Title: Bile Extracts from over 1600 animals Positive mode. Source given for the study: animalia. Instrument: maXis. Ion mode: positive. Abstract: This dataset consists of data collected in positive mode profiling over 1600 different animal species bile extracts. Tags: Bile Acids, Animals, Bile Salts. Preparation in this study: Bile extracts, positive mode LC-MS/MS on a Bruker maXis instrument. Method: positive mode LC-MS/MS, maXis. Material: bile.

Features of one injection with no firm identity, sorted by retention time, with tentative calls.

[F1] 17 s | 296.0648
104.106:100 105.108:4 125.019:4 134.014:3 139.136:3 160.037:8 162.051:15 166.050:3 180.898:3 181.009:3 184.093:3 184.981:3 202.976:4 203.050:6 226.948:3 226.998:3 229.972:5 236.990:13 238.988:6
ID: Precursor loses C3H9N to 236.990. Best ion formula, uncertain: C8H20KNO6P+. This ion alone may not settle the call.

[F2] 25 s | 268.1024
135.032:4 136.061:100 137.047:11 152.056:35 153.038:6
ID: Precursor loses C5H8O4 to 136.061. Tentatively Adenosine, Nc1ncnc2c1ncn2C1OC(CO)C(O)C1O (C10H13N5O4, [M+H]+). Likely class: Purine nucleosides.
Chance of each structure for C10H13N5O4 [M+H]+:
Adenosine, Nc1ncnc2c1ncn2C1OC(CO)C(O)C1O 0.67
something else 0.33

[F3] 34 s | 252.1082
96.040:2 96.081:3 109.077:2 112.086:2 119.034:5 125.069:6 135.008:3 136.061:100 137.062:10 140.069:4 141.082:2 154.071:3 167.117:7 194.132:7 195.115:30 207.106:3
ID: [M+H]+ of C10H13N5O3; a weak lead is Deoxyadenosine, Nc1ncnc2c1ncn2C1CC(O)C(CO)O1 or something close to it.
Chance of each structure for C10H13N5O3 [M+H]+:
Deoxyadenosine, Nc1ncnc2c1ncn2C1CC(O)C(CO)O1 0.40
5'-deoxyadenosine, CC1OC(n2cnc3c(N)ncnc32)C(O)C1O 0.06
cordycepin, Nc1ncnc2c1ncn2C1OC(CO)CC1O 0.05
something else 0.49

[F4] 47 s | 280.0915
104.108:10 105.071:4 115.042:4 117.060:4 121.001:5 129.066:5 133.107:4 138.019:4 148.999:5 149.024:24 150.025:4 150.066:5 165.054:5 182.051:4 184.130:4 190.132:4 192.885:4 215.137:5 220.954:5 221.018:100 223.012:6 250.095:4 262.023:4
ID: Precursor loses C3H9N to 221.018. [M+Na]+ of C8H20NO6P; a weak lead is Glycero-3-phosphocholine, C[N+](C)(C)CCOP(=O)([O-])OCC(O)CO or something close to it.
Chance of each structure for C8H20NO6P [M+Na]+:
Glycero-3-phosphocholine, C[N+](C)(C)CCOP(=O)([O-])OCC(O)CO 0.34
something else 0.66

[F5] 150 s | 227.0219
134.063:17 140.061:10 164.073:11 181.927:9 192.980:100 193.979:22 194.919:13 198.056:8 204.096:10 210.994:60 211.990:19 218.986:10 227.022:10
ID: Likely inorganic or metal-containing ion. This scan alone may not settle the call.

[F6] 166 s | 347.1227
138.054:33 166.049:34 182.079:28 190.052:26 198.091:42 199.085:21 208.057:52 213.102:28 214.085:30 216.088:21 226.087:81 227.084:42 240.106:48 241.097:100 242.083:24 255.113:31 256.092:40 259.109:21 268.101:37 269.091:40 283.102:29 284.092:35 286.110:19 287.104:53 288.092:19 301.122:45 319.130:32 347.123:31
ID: Precursor loses C2H4O2 to 287.104. C17H19N2O6+; most likely C17H18N2O6 as [M+H]+. No structure assigned.

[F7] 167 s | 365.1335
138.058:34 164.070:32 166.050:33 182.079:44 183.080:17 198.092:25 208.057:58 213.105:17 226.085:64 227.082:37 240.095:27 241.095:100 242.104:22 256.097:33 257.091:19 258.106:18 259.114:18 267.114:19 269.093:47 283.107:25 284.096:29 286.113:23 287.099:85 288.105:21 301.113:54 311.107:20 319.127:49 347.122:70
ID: Precursor loses H2O to 347.122, CH2O2 to 319.127. Best ion formula, uncertain: C17H21N2O7+. This ion alone may not settle the call.

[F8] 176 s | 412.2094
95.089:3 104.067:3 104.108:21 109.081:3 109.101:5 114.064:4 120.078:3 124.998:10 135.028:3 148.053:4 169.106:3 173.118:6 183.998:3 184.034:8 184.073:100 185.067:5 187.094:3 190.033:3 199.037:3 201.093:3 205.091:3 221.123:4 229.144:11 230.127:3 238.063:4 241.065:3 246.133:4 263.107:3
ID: A weak lead: LPC 9:1;O, C17H34NO8P, [M+H]+. This scan alone may not settle the call.

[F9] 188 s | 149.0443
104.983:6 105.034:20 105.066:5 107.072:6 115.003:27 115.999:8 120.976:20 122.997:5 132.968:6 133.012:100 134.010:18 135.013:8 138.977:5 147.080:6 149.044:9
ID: Best ion formula, uncertain: C6H13S2+. This scan alone may not settle the call.

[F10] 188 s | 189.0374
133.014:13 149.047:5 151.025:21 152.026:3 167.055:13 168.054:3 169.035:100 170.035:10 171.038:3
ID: Best ion formula, uncertain: C5H10NaO6+. This ion alone may not settle the call. Some main peaks are unassigned, so the spectrum may be mixed.

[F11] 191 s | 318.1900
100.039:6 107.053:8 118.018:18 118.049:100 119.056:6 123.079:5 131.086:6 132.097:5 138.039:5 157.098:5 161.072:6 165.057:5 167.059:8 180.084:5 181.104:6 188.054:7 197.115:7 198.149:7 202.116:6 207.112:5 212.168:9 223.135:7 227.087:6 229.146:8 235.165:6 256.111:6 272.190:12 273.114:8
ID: Best ion formula, uncertain: C15H28NO6+. This spectrum alone may not be enough to confirm it.

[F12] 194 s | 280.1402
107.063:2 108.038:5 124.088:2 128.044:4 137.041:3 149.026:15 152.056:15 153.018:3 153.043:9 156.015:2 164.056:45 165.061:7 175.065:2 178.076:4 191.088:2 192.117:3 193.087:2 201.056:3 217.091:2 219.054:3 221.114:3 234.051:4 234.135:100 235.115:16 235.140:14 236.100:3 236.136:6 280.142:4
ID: Precursor loses CH2O2 to 234.135. Best ion formula, uncertain: C12H18N5O3+.

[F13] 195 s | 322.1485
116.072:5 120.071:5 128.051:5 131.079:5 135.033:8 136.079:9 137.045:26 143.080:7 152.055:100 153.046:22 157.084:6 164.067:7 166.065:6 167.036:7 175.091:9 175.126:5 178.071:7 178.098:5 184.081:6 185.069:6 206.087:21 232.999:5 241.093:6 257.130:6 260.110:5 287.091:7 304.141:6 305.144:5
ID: C14H20N5O4+; most likely C14H19N5O4 as [M+H]+. No structure assigned. This scan alone may not settle the call.
Chance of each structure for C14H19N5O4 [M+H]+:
O=C(O)CCCCCCCC(=O)Nc1nc2[nH]cnc2c(=O)[nH]1 (in silico) 0.17
something else 0.83

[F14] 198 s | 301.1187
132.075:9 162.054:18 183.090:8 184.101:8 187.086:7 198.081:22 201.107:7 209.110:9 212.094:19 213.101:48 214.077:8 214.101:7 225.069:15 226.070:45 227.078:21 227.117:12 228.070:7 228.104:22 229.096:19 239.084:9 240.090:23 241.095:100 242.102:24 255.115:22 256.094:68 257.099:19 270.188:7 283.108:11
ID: Precursor loses H2O to 283.108, CH2O2 to 255.115, C2H2O3 to 227.117. Ion formula C16H17N2O4+; adduct and structure open. This scan alone may not settle the call.
Chance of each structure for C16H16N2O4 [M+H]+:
C=CC1=C(C)C(=CC2=NC(=O)C(CCC(=O)O)=C2C)NC1=O 0.13
CCc1cc(=O)n(C)c2c1C(=O)C1=C(NC(O)C=C1C)C2=O 0.04
something else 0.83

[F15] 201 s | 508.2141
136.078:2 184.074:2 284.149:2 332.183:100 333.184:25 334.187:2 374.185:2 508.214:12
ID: Precursor loses C6H8O6 to 332.183. C23H35NNaO10+; most likely C23H35NO10 as [M+Na]+. No structure assigned. This ion alone may not settle the call.
